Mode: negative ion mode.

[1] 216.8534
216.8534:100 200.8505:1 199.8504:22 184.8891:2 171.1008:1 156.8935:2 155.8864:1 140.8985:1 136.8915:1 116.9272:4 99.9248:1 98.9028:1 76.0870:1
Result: Likely inorganic or metal-containing ion. (p = 0.80). Eluted at 1.8 min. Collision energy 21.5.

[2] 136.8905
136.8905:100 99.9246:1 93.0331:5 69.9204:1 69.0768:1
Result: Likely inorganic or metal-containing ion. This scan alone may not settle the call. (p = 0.78). Eluted at 1.8 min. Collision energy 21.5.

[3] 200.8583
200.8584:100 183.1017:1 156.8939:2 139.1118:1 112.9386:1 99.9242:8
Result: Likely inorganic or metal-containing ion. This scan alone may not settle the call. (p = 0.78). Eluted at 1.8 min. Collision energy 21.5.

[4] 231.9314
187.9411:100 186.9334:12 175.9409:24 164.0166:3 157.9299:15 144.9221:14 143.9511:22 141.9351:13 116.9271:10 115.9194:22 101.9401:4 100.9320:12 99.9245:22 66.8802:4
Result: Likely inorganic or metal-containing ion. (p = 0.80). Eluted at 1.8 min. Collision energy 21.5.

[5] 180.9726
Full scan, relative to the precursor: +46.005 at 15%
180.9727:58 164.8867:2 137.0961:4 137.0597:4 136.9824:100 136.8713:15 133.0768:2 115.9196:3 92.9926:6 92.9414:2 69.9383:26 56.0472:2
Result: Likely inorganic or metal-containing ion. (p = 0.80). Eluted at 1.8 min. Collision energy 21.5.

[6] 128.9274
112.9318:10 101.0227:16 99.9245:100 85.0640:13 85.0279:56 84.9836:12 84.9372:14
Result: Likely inorganic or metal-containing ion. This scan alone may not settle the call. (p = 0.78) The spectrum may be mixed. Eluted at 1.8 min. Collision energy 21.5.

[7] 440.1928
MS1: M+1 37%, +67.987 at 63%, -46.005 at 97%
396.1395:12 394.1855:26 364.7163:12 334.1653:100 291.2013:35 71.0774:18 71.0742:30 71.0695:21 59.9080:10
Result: Tentative composition C21H30NO9-. Eluted at 1.8 min. Collision energy 21.5.

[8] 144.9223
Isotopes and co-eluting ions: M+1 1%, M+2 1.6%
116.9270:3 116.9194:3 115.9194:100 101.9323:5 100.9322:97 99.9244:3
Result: Likely inorganic or metal-containing ion. (p = 0.80). Eluted at 1.8 min. Collision energy 21.5.

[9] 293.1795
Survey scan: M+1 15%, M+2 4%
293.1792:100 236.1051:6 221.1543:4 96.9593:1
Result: [M-H]- of C14H30O4S; probably Myristyl sulfate, CCCCCCCCCCCCCCOS(=O)(=O)O or a near isomer. Eluted at 1.8 min. Collision energy 21.5.

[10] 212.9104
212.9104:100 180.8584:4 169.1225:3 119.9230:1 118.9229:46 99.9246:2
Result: Likely inorganic or metal-containing ion. (p = 0.80). Eluted at 1.9 min. Collision energy 21.5.

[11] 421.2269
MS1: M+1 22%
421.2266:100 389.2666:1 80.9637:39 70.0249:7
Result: The ion is C20H37O7S-. This scan alone may not settle the call. Eluted at 1.9 min. Collision energy 21.5.

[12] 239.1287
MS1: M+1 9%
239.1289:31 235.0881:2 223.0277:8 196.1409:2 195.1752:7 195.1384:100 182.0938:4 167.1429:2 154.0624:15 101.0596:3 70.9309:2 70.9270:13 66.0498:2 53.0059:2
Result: Tentative composition C13H19O4-. This scan alone may not settle the call. (p = 0.69). Eluted at 1.9 min. Collision energy 21.5.
Assigned peaks: 239.1289 precursor | 195.1384 C12H19O2-

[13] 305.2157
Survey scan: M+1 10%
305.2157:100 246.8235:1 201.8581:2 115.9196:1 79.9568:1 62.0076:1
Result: The ion is C16H33O3S-. This scan alone may not settle the call. Eluted at 1.9 min. Collision energy 21.5.

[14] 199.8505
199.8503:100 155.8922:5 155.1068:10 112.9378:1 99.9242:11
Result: Likely inorganic or metal-containing ion. This scan alone may not settle the call. (p = 0.78). Eluted at 1.9 min. Collision energy 21.5.

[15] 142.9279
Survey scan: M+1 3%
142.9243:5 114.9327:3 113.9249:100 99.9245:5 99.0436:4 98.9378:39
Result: Likely inorganic or metal-containing ion. (p = 0.80). Eluted at 1.9 min. Collision energy 21.5.

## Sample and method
Species: Solanum lycopersicum
Acquired on: Thermo Q Exactive Plus Orbitrap
Study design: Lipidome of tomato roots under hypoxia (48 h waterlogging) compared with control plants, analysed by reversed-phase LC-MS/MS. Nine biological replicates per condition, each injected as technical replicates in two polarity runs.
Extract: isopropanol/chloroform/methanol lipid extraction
Material: roots
Method: C30 reversed phase, negative mode
Strain: Moneymaker
Treatment: control (no waterlogging)
Dataset: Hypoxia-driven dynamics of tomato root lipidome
